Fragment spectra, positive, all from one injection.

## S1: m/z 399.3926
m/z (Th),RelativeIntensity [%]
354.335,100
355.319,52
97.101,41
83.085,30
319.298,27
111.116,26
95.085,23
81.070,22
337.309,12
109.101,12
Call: Tentative composition C24H51N2O2+. Another ion of the same compound would help confirm this. (p = 0.79). Elutes at 11.2 min.
Peaks: 354.335 C22H44NO2+ (loss of C2H7N); 111.116 C8H15+; 109.101 C8H13+; 97.101 C7H13+; 95.085 C7H11+; 83.085 C6H11+; 81.070 C6H9+

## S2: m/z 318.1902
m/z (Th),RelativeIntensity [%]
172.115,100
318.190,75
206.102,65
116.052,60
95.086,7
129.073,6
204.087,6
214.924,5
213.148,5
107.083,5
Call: Small ions: 95.086 C7H11+. Ranked ion formulas (unconfirmed): C16H32NOS2+ (84% of fragment height). Elutes at 11.1 min.

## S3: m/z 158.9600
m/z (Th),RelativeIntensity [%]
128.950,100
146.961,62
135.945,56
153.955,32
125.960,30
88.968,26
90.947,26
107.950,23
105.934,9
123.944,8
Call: Likely inorganic or metal-containing ion. (p = 0.80). Elutes at 14.3 min.

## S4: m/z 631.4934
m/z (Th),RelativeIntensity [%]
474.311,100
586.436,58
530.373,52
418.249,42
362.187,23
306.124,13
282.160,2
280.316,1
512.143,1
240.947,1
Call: Losses from the precursor: C2H7N to 586.436. Ranked ion formulas (unconfirmed): C38H68N2O3P+ (93% of fragment height). Elutes at 12.7 min.

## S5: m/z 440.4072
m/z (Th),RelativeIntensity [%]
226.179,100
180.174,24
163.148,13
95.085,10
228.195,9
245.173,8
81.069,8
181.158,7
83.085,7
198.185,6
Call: Tentative composition C27H54NO3+. This spectrum alone may not be enough to confirm it. (p = 0.67). Elutes at 13.0 min.
Peaks: 228.195 C13H26NO2+; 226.179 C13H24NO2+; 198.185 C12H24NO+; 181.158 C12H21O+; 180.174 C12H22N+; 163.148 C12H19+; 95.085 C7H11+; 83.085 C6H11+; 81.069 C6H9+

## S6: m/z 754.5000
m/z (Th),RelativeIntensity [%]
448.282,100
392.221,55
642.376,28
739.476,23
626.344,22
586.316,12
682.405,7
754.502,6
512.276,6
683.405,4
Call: Ranked ion formulas (unconfirmed): C48H68NO6+ (79% of fragment height). Elutes at 12.9 min.

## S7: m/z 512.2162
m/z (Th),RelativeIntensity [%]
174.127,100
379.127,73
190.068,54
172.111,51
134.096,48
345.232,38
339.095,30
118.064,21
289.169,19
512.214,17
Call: Tentative composition C31H34N3S2+. (p = 0.65). Elutes at 11.4 min.
Peaks: 512.214 C31H34N3S2+ (precursor); 379.127 C22H23N2S2+; 345.232 C24H29N2+; 289.169 C20H21N2+; 190.068 C11H12NS+; 174.127 C12H16N+; 172.111 C12H14N+; 134.096 C9H12N+; 118.064 C8H8N+

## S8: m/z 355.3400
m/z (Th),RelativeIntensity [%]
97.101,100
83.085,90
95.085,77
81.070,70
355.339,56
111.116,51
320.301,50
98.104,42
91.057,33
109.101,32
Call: Small ions: 111.116 C8H15+, 109.101 C8H13+, 97.101 C7H13+, 95.085 C7H11+, 83.085 C6H11+, 81.070 C6H9+. Ranked ion formulas (unconfirmed): C20H43N4O+ (51% of fragment height). Elutes at 11.2 min.

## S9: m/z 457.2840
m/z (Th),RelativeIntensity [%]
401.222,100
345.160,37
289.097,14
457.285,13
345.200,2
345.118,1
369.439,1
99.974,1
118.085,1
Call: Ion C28H42O3P+, likely [M+H]+ of C28H41O3P; structure open. (p = 0.71). Elutes at 11.5 min.
Candidates for C28H41O3P [M+H]+, with the chance of each: CC(C)(C)c1cc(C(C)(C)C)c2op(O)oc3c(C(C)(C)C)cc(C(C)(C)C)cc3c2c1, p=27%; something else, p=73%
Peaks: 457.285 C28H42O3P+ (precursor); 401.222 C24H34O3P+ (loss of C4H8); 345.160 C20H26O3P+; 289.097 C16H18O3P+

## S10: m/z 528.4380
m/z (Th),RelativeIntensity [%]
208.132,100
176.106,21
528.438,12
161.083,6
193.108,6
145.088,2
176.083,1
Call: Tentative composition C32H59NNaO3+. Another ion of the same compound would help confirm this. (p = 0.55). Elutes at 12.5 min.
Peaks: 528.438 C32H59NNaO3+ (precursor); 208.132 C12H18NO2+; 176.106 C11H14NO+

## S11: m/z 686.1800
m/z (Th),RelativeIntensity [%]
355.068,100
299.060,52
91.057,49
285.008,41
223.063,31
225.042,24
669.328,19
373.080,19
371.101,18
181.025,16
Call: Likely siloxane background ion. (p = 0.95). Elutes at 11.0 min.

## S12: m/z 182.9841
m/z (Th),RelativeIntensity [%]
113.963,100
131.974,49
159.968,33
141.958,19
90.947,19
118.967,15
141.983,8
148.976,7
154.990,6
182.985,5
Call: Likely inorganic or metal-containing ion. (p = 0.80). Elutes at 11.4 min.

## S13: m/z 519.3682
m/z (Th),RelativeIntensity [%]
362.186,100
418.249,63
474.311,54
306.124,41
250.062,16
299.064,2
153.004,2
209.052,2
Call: Losses from the precursor: C2H7N to 474.311. Ranked ion formulas (unconfirmed): C30H52N2O3P+ (89% of fragment height). Elutes at 11.3 min.

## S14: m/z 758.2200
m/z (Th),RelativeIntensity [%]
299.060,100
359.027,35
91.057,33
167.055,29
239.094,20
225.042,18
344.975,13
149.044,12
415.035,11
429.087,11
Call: Likely siloxane background ion. (p = 0.95). Elutes at 13.0 min.

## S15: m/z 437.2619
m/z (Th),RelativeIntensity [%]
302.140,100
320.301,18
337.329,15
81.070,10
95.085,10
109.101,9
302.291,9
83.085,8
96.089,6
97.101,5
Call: Small ions: 109.101 C8H13+, 97.101 C7H13+, 95.085 C7H11+, 83.085 C6H11+, 81.070 C6H9+. Elutes at 11.2 min.

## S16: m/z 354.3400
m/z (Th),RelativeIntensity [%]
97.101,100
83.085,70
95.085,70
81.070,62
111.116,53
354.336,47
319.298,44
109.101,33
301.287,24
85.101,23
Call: Small ions: 111.116 C8H15+, 109.101 C8H13+, 97.101 C7H13+, 95.085 C7H11+, 85.101 C6H13+, 83.085 C6H11+, 81.070 C6H9+. Elutes at 11.2 min.

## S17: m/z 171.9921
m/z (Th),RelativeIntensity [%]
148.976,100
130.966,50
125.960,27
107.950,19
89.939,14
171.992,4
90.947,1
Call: Likely inorganic or metal-containing ion. (p = 0.80). Elutes at 13.5 min.

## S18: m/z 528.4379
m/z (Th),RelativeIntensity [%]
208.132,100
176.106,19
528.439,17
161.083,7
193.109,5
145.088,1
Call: Ranked ion formulas (unconfirmed): C34H58NO3+ (100% of fragment height). If right, neutral C34H57NO3, [M+H]+. Assuming C34H58NO3+: main product ions: 208.132 C12H18NO2+, 176.106 C11H14NO+. Elutes at 11.8 min.

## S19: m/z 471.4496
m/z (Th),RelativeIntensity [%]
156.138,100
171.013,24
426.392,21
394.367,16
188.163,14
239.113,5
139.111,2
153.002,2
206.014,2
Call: Ion C28H59N2O3+, likely [M+NH4]+ of C28H55NO3; structure open. (p = 0.71). Elutes at 12.0 min.
Peaks: 426.392 C26H52NO3+ (loss of C2H7N); 394.367 C25H48NO2+ (loss of C3H11NO); 188.163 C10H22NO2+; 156.138 C9H18NO+

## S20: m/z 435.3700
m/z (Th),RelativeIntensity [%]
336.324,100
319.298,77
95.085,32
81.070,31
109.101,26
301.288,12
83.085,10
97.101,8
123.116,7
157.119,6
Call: Small ions: 123.116 C9H15+, 109.101 C8H13+, 97.101 C7H13+, 95.085 C7H11+, 83.085 C6H11+, 81.070 C6H9+. Elutes at 11.1 min.

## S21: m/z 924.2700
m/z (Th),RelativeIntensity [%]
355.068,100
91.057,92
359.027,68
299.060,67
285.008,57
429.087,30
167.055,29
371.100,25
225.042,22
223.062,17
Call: Likely siloxane background ion. (p = 0.95). Elutes at 11.2 min.

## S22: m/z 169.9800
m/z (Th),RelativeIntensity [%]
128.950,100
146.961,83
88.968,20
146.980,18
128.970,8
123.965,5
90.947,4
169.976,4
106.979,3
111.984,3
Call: Likely inorganic or metal-containing ion. (p = 0.80). Elutes at 13.5 min.

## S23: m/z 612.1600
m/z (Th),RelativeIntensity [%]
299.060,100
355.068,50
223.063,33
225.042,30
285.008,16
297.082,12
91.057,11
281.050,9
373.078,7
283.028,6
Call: Likely siloxane background ion. (p = 0.95). Elutes at 12.4 min.

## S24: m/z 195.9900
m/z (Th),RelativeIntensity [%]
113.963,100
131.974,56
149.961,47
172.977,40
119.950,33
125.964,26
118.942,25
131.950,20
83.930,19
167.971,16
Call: Likely inorganic or metal-containing ion. (p = 0.80). Elutes at 13.2 min.

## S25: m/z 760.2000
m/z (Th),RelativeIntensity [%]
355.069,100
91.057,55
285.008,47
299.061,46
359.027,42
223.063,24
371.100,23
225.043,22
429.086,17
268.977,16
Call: Likely siloxane background ion. (p = 0.95). Elutes at 12.6 min.

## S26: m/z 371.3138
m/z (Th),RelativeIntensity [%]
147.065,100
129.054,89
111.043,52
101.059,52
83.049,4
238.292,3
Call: [M+H]+ of C22H42O4, probably Di(2-ethylhexyl) adipate, CCCCC(CC)COC(=O)CCCCC(=O)OCC(CC)CCCC. Class: Fatty Acyls. (p = 0.71). Elutes at 11.9 min.
Candidates for C22H42O4 [M+H]+, with the chance of each: Di(2-ethylhexyl) adipate, CCCCC(CC)COC(=O)CCCCC(=O)OCC(CC)CCCC, p=71%; bis(2,2,4-trimethylpentyl) hexanedioate, CC(C)CC(C)(C)COC(=O)CCCCC(=O)OCC(C)(C)CC(C)C, p=5%; Dioctyl adipate, CCCCCCCCOC(=O)CCCCC(=O)OCCCCCCCC, p=4%; something else, p=20%
Peaks: 147.065 C6H11O4+; 129.054 C6H9O3+; 111.043 C6H7O2+; 101.059 C5H9O2+; 83.049 C5H7O+

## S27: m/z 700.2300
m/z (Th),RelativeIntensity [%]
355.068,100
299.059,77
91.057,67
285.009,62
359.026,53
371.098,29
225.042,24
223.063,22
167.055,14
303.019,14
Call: Likely siloxane background ion. (p = 0.95). Elutes at 12.7 min.

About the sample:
Source given for the study: environmental samples
Instrument: Q Exactive
Sample: extract: solid phase extraction (PPL), methanol; method: C18 reverse phase, positive mode, Q Exactive; material: soil dissolved organic matter
Data set: Soil DOM
